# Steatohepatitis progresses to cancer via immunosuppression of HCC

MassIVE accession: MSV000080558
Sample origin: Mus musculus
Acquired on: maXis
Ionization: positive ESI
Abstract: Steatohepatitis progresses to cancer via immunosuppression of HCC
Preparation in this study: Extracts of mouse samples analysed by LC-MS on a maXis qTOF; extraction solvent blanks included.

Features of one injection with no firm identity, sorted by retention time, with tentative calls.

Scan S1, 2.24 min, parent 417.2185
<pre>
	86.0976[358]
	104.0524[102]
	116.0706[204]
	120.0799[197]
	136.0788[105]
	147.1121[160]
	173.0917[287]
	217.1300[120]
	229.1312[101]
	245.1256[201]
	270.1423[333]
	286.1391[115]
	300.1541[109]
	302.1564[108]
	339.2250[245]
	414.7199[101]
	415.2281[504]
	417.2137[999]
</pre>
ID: Fragments with one fitting formula: 120.0799 C8H10N+, 116.0706 C5H10NO2+. Possible markers: 120.0799 (phenylalanine immonium).

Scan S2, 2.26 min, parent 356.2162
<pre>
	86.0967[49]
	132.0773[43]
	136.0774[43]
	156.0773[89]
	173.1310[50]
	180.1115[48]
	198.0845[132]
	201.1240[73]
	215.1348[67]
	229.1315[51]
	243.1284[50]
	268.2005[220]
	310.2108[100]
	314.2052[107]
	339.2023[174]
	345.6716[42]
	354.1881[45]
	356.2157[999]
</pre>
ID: Ion formula probably C17H30N3O5+. A better scan would help confirm this.

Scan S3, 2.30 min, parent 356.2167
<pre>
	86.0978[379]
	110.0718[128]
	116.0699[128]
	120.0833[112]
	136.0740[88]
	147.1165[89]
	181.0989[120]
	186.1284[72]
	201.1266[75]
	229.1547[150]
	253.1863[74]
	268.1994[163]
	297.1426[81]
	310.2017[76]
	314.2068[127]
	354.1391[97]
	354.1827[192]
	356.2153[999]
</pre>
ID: Ion formula probably C17H30N3O5+. The call may need more than this one scan.

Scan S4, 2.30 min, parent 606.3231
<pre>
	86.0990[66]
	120.0805[155] = C8H10N+
	129.0667[92]
	171.1106[95]
	186.0851[121]
	197.1253[93] = C8H15N5O+•
	201.1197[80]
	213.1169[97]
	215.1376[78] = C10H19N2O3+
	233.1640[244] = C14H21N2O+
	257.1217[113]
	261.1562[124]
	279.1338[115]
	318.1772[142]
	489.2344[79]
	603.3079[208]
	604.2991[315]
	606.3237[999] = precursor
</pre>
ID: Ion C28H44N7O8+, likely [M+H]+ of C28H43N7O8; structure open. Class: Polypeptides. A better scan would help confirm this. Confidence 0.86.

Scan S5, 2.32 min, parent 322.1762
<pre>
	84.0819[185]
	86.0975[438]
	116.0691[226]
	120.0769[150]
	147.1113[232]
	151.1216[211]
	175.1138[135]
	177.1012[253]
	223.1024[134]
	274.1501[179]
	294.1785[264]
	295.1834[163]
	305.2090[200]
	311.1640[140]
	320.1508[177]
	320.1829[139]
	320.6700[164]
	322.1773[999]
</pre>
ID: Fragments with one fitting formula: 147.1113 C6H15N2O2+, 116.0691 C5H10NO2+.

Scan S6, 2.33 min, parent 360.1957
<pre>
	86.0962[314] = C5H12N+
	102.0566[163]
	116.0686[290]
	120.0789[205]
	136.0769[175]
	163.0595[163]
	189.1236[196] = C8H17N2O3+
	200.1351[156]
	201.1216[232] = C9H17N2O3+
	221.1300[270] = C9H21N2O2S+
	228.1329[188] = C10H18N3O3+
	229.1178[320] = C10H17N2O4+
	229.1543[840] = C11H21N2O3+
	245.1258[232] = C14H17N2O2+
	247.1158[506]
	249.1243[163] = C10H21N2O3S+
	358.2206[162]
	360.1928[999] = precursor
</pre>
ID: Ion formula probably C16H30N3O4S+. The call may need more than this one scan. Confidence 0.63.

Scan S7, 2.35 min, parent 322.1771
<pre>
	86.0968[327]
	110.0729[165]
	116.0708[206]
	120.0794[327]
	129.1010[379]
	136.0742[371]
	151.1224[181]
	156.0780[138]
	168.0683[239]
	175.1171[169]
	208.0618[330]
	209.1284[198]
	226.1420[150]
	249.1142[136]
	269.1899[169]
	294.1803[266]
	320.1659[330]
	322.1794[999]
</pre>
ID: Fragments with one fitting formula: 151.1224 C9H15N2+, 116.0708 C5H10NO2+, 86.0968 C5H12N+. Possible markers: 86.0968 (leucine or isoleucine immonium).

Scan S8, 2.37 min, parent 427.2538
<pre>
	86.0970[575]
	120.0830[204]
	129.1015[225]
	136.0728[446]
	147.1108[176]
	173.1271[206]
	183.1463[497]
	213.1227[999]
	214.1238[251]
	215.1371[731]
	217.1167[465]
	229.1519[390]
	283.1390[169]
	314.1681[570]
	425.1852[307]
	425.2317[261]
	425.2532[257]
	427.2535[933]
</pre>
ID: Fragments with one fitting formula: 86.0970 C5H12N+. Possible markers: 86.0970 (leucine or isoleucine immonium).

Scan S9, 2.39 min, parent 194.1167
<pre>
	84.0815[101] = C5H10N+
	86.0962[82] = C5H12N+
	96.0775[33]
	110.0703[58]
	116.0694[27]
	120.0810[999] = C8H10N+ (C3H6O2 lost)
	121.0830[138]
	129.1007[65]
	134.0762[34]
	135.0474[71]
	147.1165[28]
	166.0655[33]
	167.1977[39]
	172.1194[33]
	177.0317[28]
	177.0877[45]
	187.0813[38]
	194.1158[609] = precursor
</pre>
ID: Ion C11H16NO2+, likely [M+H]+ of C11H15NO2; structure open. A better scan would help confirm this. Confidence 0.80.

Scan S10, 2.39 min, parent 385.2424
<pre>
	86.0970[501] = C5H12N+
	116.0689[305]
	120.0795[277] = C8H10N+
	126.1289[183]
	134.0957[201] = C9H12N+
	136.0766[188]
	143.1165[310] = C7H15N2O+
	147.1119[216] = C6H15N2O2+
	155.0864[356]
	214.0493[221]
	215.1371[999] = C10H19N2O3+
	223.1536[203]
	229.1539[694] = C11H21N2O3+
	249.1095[188]
	301.1538[252]
	356.1938[180]
	383.2138[252]
	385.2397[562] = precursor
</pre>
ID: Ion C18H33N4O5+, likely [M+H]+ of C18H32N4O5; structure open. Class: Polypeptides. A better scan would help confirm this. Confidence 0.87.
Possible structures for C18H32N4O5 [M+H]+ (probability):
CCC(C)C(N)C(=O)NCC(=O)N1CCCC1C(=O)NC(C(=O)O)C(C)C (in silico), p=0.09
CC(C)CC(N)C(=O)NCC(=O)N1CCCC1C(=O)NC(C(=O)O)C(C)C (in silico), p=0.09
something else, p=0.82

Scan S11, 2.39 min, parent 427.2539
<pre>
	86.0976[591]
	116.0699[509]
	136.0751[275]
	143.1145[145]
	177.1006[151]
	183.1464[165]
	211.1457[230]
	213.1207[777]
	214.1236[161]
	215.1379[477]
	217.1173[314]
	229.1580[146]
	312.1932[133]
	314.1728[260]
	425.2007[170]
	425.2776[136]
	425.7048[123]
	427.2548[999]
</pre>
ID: Fragments with one fitting formula: 116.0699 C5H10NO2+.

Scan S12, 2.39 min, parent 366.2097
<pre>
	84.0816[201]
	86.0972[596] = C5H12N+
	110.0711[819] = C5H8N3+
	116.0723[286]
	129.1028[382]
	131.1190[199]
	136.0749[169] = C8H10NO+
	147.1117[184] = C6H15N2O2+
	173.1261[230]
	207.1107[184]
	215.1353[282]
	229.1534[350] = C11H21N2O3+
	235.1119[267]
	331.1945[177]
	364.1581[271]
	364.1822[303]
	364.2240[410]
	366.2107[999] = precursor
</pre>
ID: Ion formula probably C17H28N5O4+. A better scan would help confirm this. Confidence 0.69.
Possible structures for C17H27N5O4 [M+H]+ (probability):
CCC(C)C(NC(=O)C1CCCN1C(=O)C(N)Cc1cnc[nH]1)C(=O)O, p=0.13
CC(C)CC(NC(=O)C1CCCN1C(=O)C(N)Cc1cnc[nH]1)C(=O)O, p=0.09
COC(=O)C(NC(=O)C1CCCN1C(=O)C(N)Cc1cnc[nH]1)C(C)C (in silico), p=0.03
something else, p=0.75

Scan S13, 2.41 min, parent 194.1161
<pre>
	84.0831[110]
	86.0991[84]
	120.0802[999] = C8H10N+ (C3H6O2 lost)
	121.0812[146]
	129.1025[93]
	133.1086[95]
	135.0406[71]
	136.0824[67]
	138.0351[60]
	138.0887[58]
	139.0855[58]
	147.1201[78]
	152.1154[95]
	159.0809[58]
	173.0593[80]
	186.1065[73]
	186.1359[65]
	194.1153[652] = precursor
</pre>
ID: Ion C11H16NO2+, likely [M+H]+ of C11H15NO2; structure open. Confidence 0.86.

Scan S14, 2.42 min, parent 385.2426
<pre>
	86.0976[515]
	88.0417[150]
	116.0717[261]
	120.0789[198]
	129.1034[263]
	132.0801[130] = C9H10N+
	136.0749[276] = C8H10NO+
	143.1175[274] = C7H15N2O+
	147.1142[150]
	155.0808[185] = C7H11N2O2+
	201.1194[158]
	215.1379[999] = C10H19N2O3+
	229.1531[890] = C11H21N2O3+
	230.1547[174]
	270.1791[163] = C13H24N3O3+
	383.1608[165]
	383.2117[216]
	385.2375[393]
</pre>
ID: Ion C18H33N4O5+, likely [M+H]+ of C18H32N4O5; structure open. Confidence 0.86.

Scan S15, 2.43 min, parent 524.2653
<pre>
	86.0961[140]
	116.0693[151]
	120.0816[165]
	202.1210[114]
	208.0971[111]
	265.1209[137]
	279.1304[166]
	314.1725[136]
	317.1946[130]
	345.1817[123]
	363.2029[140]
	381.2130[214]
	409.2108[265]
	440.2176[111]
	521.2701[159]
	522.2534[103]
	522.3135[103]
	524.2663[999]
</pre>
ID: Fragments with one fitting formula: 116.0693 C5H10NO2+, 86.0961 C5H12N+. Possible markers: 86.0961 (leucine or isoleucine immonium).

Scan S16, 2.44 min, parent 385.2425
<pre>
	84.0826[304]
	86.0974[920]
	116.0705[435] = C5H10NO2+
	120.0813[389] = C8H10N+
	127.0858[235] = C6H11N2O+
	129.1018[202] = C6H13N2O+
	130.0858[181] = C6H12NO2+
	155.0809[487] = C7H11N2O2+
	157.0983[223]
	201.1234[254] = C9H17N2O3+
	215.1380[999] = C10H19N2O3+
	220.1179[233] = C9H18NO5+
	229.1519[837] = C11H21N2O3+
	365.1756[208]
	383.1426[239]
	383.1973[225]
	383.2347[254]
	385.2458[489] = precursor
</pre>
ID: Ion formula probably C18H33N4O5+. Confidence 0.57.

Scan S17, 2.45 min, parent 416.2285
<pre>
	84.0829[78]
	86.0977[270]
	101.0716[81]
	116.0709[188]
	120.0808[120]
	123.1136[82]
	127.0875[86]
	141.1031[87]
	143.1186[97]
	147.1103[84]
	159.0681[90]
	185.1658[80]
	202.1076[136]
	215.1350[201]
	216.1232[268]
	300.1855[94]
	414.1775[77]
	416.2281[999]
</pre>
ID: Fragments with one fitting formula: 120.0808 C8H10N+, 116.0709 C5H10NO2+, 101.0716 C4H9N2O+. Possible markers: 120.0808 (phenylalanine immonium).

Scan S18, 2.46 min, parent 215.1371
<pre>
	86.0980[183]
	110.0680[123]
	111.0739[82]
	129.0998[91]
	137.0948[203] = C9H13O+ (CH6N2O2 lost)
	146.1340[50]
	147.1109[58]
	152.1433[47]
	154.1208[986] = C9H16NO+ (CH3NO2 lost)
	155.1225[60]
	171.1083[67]
	172.1301[999]
	173.1341[83]
	175.1054[61]
	197.1268[194] = C10H17N2O2+ (H2O lost)
	199.1031[46]
	205.1142[44]
	215.1380[236] = precursor
</pre>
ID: Ion C10H19N2O3+, likely [M+H]+ of C10H18N2O3; structure open. A better scan would help confirm this. Confidence 0.92.
Possible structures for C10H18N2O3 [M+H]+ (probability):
Dethiobiotin, CC1NC(=O)NC1CCCCCC(=O)O, p=0.23
something else, p=0.77

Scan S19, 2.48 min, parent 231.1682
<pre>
	86.0970[718] = C5H12N+
	120.0783[95]
	130.0894[133]
	132.1006[107] = C6H14NO2+ (C5H9NO lost)
	143.1176[176] = C7H15N2O+ (C4H8O2 lost)
	147.1125[222] = C6H15N2O2+ (C5H8O lost)
	149.1166[77] = C7H17O3+ (C4H6N2 lost)
	158.0948[102]
	159.0953[143]
	165.1277[158]
	169.0524[112]
	170.1394[84]
	177.1415[112]
	204.1379[146]
	213.1046[123]
	221.0854[97]
	224.1333[102]
	231.1675[999] = precursor
</pre>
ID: Ion C11H23N2O3+, likely [M+H]+ of C11H22N2O3; structure open. Class: Carboxylic acids and derivatives. A better scan would help confirm this. Confidence 0.76.

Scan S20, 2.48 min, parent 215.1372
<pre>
	82.0643[114] = C5H8N+
	84.0783[139]
	85.0294[97]
	110.0729[186]
	129.0995[328]
	137.0976[134]
	139.0646[86]
	143.1182[231] = C7H15N2O+ (C3H4O2 lost)
	147.1129[122] = C6H15N2O2+ (C4H4O lost)
	154.1218[999] = C9H16NO+ (CH3NO2 lost)
	171.1139[95]
	172.1346[982]
	180.1025[134]
	192.1104[111]
	195.0260[89]
	197.1280[362] = C10H17N2O2+ (H2O lost)
	207.0911[92]
	215.1350[384]
</pre>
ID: Ion formula probably C10H19N2O3+. Confidence 0.68.

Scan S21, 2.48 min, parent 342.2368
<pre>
	86.0980[209]
	116.0703[168] = C5H10NO2+
	120.0790[72]
	129.1024[56] = C6H13N2O+
	130.0880[53]
	183.1452[56]
	186.1224[77] = C8H16N3O2+
	209.0950[49]
	211.1422[159] = C11H19N2O2+
	227.1697[53]
	229.1525[866] = C11H21N2O3+
	230.1558[146]
	305.1281[58]
	322.1942[56]
	332.7054[55]
	340.1646[117]
	340.6680[53]
	342.2350[999] = precursor
</pre>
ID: [M+H]+ of C17H31N3O4; a weak lead is diprotin A, CCC(C)C(N)C(=O)N1CCCC1C(=O)NC(C(=O)O)C(C)CC or something close to it. Class: Carboxylic acids and derivatives. Confidence 0.58.
Possible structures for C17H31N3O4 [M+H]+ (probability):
diprotin A, CCC(C)C(N)C(=O)N1CCCC1C(=O)NC(C(=O)O)C(C)CC, p=0.32
Leu-Ile-Pro, CCC(C)C(NC(=O)C(N)CC(C)C)C(=O)N1CCCC1C(=O)O, p=0.07
Ile-Ile-Pro, CCC(C)C(N)C(=O)NC(C(=O)N1CCCC1C(=O)O)C(C)CC, p=0.07
Ile-Leu-Pro, CCC(C)C(N)C(=O)NC(CC(C)C)C(=O)N1CCCC1C(=O)O, p=0.05
Leu-Pro-Ile, CCC(C)C(NC(=O)C1CCCN1C(=O)C(N)CC(C)C)C(=O)O, p=0.04
something else, p=0.45

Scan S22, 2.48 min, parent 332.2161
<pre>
	86.0968[265] = C5H12N+
	116.0705[126] = C5H10NO2+
	129.1031[127]
	132.0859[69]
	132.1025[126]
	156.0754[70] = C6H10N3O2+
	171.1453[87]
	173.1272[999] = C8H17N2O2+
	174.1299[61]
	175.0796[112]
	199.1397[91]
	201.1209[453] = C9H17N2O3+
	202.1284[89]
	245.1042[63]
	314.2031[68]
	316.1644[114]
	330.1873[91]
	332.2148[174] = precursor
</pre>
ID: Ion formula probably C15H30N3O5+. Confidence 0.82.
Possible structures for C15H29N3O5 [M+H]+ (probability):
Ser-Ile-Ile, CCC(C)C(NC(=O)C(NC(=O)C(N)CO)C(C)CC)C(=O)O, p=0.19
Ser-Leu-Leu, CC(C)CC(NC(=O)C(CC(C)C)NC(=O)C(N)CO)C(=O)O, p=0.18
Ser-Ile-Leu, CCC(C)C(NC(=O)C(N)CO)C(=O)NC(CC(C)C)C(=O)O, p=0.09
Thr-Val-Ile, CCC(C)C(NC(=O)C(NC(=O)C(N)C(C)O)C(C)C)C(=O)O, p=0.07
Ser-Leu-Ile, CCC(C)C(NC(=O)C(CC(C)C)NC(=O)C(N)CO)C(=O)O, p=0.07
something else, p=0.40

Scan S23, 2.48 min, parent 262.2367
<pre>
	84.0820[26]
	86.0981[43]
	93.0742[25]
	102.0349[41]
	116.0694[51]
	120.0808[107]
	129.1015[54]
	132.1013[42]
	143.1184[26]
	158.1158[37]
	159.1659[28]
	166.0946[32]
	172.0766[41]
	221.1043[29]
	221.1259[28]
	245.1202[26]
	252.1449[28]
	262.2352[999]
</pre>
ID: Ion formula probably C14H32NO3+.

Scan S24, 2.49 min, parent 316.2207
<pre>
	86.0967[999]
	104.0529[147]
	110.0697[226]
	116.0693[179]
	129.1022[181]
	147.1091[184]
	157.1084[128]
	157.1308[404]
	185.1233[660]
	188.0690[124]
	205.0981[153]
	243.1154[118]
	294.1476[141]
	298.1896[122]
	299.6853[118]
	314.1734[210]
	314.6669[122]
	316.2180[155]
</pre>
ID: Ion formula probably C15H30N3O4+. A better scan would help confirm this.

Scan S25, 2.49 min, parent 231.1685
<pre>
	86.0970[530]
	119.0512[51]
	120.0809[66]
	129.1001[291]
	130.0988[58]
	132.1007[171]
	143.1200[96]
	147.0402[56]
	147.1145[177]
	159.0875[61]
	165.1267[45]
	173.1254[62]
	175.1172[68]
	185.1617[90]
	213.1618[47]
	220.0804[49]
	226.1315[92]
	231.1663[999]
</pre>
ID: Unknown.
